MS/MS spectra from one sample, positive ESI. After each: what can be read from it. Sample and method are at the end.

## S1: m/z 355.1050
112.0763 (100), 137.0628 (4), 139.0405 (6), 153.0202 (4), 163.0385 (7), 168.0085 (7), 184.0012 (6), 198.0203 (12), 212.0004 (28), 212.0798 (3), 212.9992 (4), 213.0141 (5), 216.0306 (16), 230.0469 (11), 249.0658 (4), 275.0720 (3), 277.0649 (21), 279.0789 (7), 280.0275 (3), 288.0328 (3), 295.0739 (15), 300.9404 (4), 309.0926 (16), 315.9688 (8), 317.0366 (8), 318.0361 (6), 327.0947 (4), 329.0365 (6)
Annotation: Ion formula probably C16H19O9+. A better scan would help confirm this. Much of the strong signal is not assigned to this ion. Eluted at 126 s.

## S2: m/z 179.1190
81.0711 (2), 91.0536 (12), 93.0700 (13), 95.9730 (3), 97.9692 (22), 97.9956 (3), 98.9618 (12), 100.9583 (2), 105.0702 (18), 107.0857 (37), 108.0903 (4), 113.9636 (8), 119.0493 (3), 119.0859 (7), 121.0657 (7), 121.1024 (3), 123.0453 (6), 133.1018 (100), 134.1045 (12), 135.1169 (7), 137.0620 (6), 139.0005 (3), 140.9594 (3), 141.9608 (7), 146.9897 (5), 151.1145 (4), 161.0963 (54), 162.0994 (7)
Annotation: Composition C10H15N2O+; not identified further. Eluted at 199 s.

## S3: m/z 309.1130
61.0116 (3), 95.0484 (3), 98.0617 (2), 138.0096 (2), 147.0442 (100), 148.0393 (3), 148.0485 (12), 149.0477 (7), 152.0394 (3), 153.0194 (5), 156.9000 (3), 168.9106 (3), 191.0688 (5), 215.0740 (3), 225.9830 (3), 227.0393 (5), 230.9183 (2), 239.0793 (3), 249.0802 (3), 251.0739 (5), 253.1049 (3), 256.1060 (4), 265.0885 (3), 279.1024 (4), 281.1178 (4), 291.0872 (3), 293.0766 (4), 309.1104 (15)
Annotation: Ion formula probably C19H17O4+. A better scan would help confirm this. Eluted at 235 s.
Peak formulas, by exact mass: 147.0442 C9H7O2+ loss of C10H10O2; 153.0194 C7H5O4+ loss of C12H12; 191.0688 C11H11O3+ loss of C8H6O; 281.1178 C18H17O3+ loss of CO; 309.1104 C19H17O4+ precursor
Chance of each structure for C19H16O4 [M+H]+: Bisdemethoxycurcumin, O=C(C=Cc1ccc(O)cc1)CC(=O)C=Cc1ccc(O)cc1 (0.27); 5-hydroxy-1,7-bis(2-hydroxyphenyl)hepta-1,4,6-trien-3-one, O=C(C=Cc1ccccc1O)C=C(O)C=Cc1ccccc1O (0.04); none of these (0.69)

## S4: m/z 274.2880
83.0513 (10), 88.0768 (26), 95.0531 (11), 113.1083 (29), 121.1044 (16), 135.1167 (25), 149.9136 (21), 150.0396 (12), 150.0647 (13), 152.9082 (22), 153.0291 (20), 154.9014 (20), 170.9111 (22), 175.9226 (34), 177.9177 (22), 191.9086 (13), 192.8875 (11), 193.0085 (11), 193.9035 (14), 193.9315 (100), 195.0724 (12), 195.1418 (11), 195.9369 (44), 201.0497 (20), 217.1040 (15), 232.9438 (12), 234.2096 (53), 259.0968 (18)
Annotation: Reads as inorganic or metal-containing ion. A better scan would help confirm this. Eluted at 323 s.

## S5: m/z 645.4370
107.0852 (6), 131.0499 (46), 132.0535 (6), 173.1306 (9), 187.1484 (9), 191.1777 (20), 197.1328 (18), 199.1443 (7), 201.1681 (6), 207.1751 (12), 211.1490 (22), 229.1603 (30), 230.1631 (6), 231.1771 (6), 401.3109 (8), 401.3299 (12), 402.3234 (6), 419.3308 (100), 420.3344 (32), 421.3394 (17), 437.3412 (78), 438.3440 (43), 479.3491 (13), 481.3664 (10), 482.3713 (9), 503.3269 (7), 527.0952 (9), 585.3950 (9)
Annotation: Ion formula probably C38H61O8+. Eluted at 372 s.
Peak formulas, by exact mass: 107.0852 C8H11+; 131.0499 C9H7O+; 187.1484 C14H19+; 191.1777 C14H23+; 197.1328 C15H17+; 207.1751 C14H23O+; 211.1490 C16H19+; 229.1603 C16H21O+; 401.3299 C23H45O5+; 419.3308 C30H43O+; 437.3412 C30H45O2+; 479.3491 C32H47O3+ loss of C6H14O5; 481.3664 C32H49O3+ loss of C6H12O5

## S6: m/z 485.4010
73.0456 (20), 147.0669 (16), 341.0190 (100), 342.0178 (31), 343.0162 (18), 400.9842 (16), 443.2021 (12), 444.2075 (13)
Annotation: Reads as siloxane background ion. Eluted at 647 s.

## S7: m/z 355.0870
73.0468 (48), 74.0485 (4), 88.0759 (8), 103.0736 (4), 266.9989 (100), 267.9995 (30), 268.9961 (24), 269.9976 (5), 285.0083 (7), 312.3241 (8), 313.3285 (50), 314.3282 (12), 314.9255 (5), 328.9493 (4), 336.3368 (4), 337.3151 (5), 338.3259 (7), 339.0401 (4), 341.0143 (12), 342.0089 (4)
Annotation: Reads as siloxane background ion. Eluted at 667 s.

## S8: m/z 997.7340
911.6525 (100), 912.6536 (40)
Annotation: Reads as siloxane background ion. A better scan would help confirm this. Eluted at 693 s.

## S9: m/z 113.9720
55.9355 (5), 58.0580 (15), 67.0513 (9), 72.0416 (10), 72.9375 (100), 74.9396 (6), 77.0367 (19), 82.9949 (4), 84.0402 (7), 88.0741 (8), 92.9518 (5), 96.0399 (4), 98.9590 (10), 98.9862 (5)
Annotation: Reads as inorganic or metal-containing ion. A better scan would help confirm this. Eluted at 768 s.

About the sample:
Species: Camellia sinensis
Material: green tea
Dataset: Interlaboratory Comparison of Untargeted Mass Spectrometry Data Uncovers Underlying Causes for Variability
Tags: natural products, green tea, comparison
